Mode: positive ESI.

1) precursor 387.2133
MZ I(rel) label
180.1022 100 C10H14NO2+
121.0652 68 C8H9O+
138.0916 22 C8H12NO+
342.1563 4 C16H24NO7+ (loss of C2H7N)
85.0294 4 C4H5O2+
91.9634 2
297.2065 2
191.8102 2
ID: Ion C18H31N2O7+, likely [M+NH4]+ of C18H27NO7; structure open. Estimated probability 0.74. Elutes at 0.7 min.

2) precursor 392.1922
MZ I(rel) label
213.1125 100 C11H17O4+
167.0706 64 C9H11O3+
163.0756 33 C10H11O2+
195.1020 26 C11H15O3+
107.0498 16 C7H7O+
135.0808 7 C9H11O+
85.0290 7 C4H5O2+
140.0687 4
100.1128 3
69.0343 2
ID: [M+NH4]+ of C17H26O9; a weak lead is Dihydrosyringin, COc1cc(CCCO)cc(OC)c1OC1OC(CO)C(O)C(O)C1O or something close to it. Class: Organooxygen compounds. Estimated probability 0.60. Elutes at 1.1 min.
Candidates for C17H26O9 [M+NH4]+, with the chance of each: Dihydrosyringin, COc1cc(CCCO)cc(OC)c1OC1OC(CO)C(O)C(O)C1O (0.60); something else (0.40)

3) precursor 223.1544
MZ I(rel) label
59.0501 100 C3H7O+
89.0604 44 C4H9O2+
103.0760 32 C5H11O2+
147.1020 9 C7H15O3+ (loss of C3H8O2)
164.0428 8
91.9708 5
216.0512 5
125.1359 5
170.9102 5
ID: [M+H]+ of C10H22O5; probably Tetraglyme, COCCOCCOCCOCCOC or a near isomer. Estimated probability 0.72. Elutes at 1.0 min.
Candidates for C10H22O5 [M+H]+, with the chance of each: Tetraglyme, COCCOCCOCCOCCOC (0.39); CC(O)COC(C)COCCOCCO (in silico) (0.04); something else (0.57)

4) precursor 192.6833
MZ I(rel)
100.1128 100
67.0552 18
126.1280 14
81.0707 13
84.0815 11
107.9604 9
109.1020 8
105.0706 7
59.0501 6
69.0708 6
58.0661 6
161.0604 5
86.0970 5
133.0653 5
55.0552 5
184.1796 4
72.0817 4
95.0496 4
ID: Unknown. Elutes at 1.0 min.

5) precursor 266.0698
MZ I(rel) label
104.0535 100 C4H10NS+
56.0505 70 C3H6N+
172.0609 50 C7H10NO4+ (loss of C2H6O2S)
61.0116 38 C2H5S+
220.0641 38 C8H14NO4S+ (loss of CH2O2)
218.0661 35 C8H12NO6+ (loss of CH4S)
150.0591 32 C5H12NO2S+
133.0318 31 C5H9O2S+
123.0444 27 C7H7O2+
88.0400 26 C3H6NO2+
71.0137 23 C3H3O2+
89.0241 21 C3H5O3+
116.0348 21 C4H6NO3+
127.0393 20 C6H7O3+
98.0608 11 C5H8NO+
154.0500 11 C7H8NO3+
248.1118 10
200.0556 9 C8H10NO5+ (loss of CH6OS)
ID: [M+H]+ of C9H15NO6S; best candidate, uncertain: CSCCC(NC(=O)CC(O)C(=O)O)C(=O)O. Class: Carboxylic acids and derivatives. Estimated probability 0.51. Elutes at 0.7 min.
Candidates for C9H15NO6S [M+H]+, with the chance of each: CSCCC(NC(=O)CC(O)C(=O)O)C(=O)O (0.51); CSCCC(NC(=O)C(O)CC(=O)O)C(=O)O (0.14); something else (0.35)

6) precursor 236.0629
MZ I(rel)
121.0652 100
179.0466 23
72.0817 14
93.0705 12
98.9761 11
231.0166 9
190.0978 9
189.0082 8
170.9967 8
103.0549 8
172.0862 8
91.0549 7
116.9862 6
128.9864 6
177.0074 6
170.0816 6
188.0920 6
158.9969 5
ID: Not annotated. Elutes at 0.8 min.

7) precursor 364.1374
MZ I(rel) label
364.1372 100 precursor
225.0762 22 C11H13O5+
183.0654 14 C9H11O4+
244.0953 10 C12H15NNaO3+
155.0706 6 C8H11O3+
202.0835 4 C10H13NNaO2+
123.0445 4 C7H7O2+
114.9183 3
117.1325 3
85.9472 3
ID: Tentative composition C16H23NNaO7+. A better scan would help confirm this. Estimated probability 0.67. Elutes at 1.0 min.
Candidates for C16H23NO7 [M+Na]+, with the chance of each: COc1cc(C=CCNC(C=O)C(O)C(O)C(O)CO)ccc1O (0.13); something else (0.87)

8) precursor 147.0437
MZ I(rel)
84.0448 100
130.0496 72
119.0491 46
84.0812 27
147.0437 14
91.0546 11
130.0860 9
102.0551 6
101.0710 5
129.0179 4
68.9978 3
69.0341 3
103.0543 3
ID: Precursor loses CO to 119.0491. Low-mass fragments fit 91.0546 C7H7+, 84.0812 C5H10N+, 84.0448 C4H6NO+. Commonly read as 84.0812 (lysine or pipecolate immonium), 84.0448 (glutamate or glutamine fragment), though other structures fit. Elutes at 0.3 min.

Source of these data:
Sample origin: Solanum tuberosum
Mass spectrometer: Orbitrap
Material: tuber skin (periderm)
Extract: methanol with 1% acetic acid
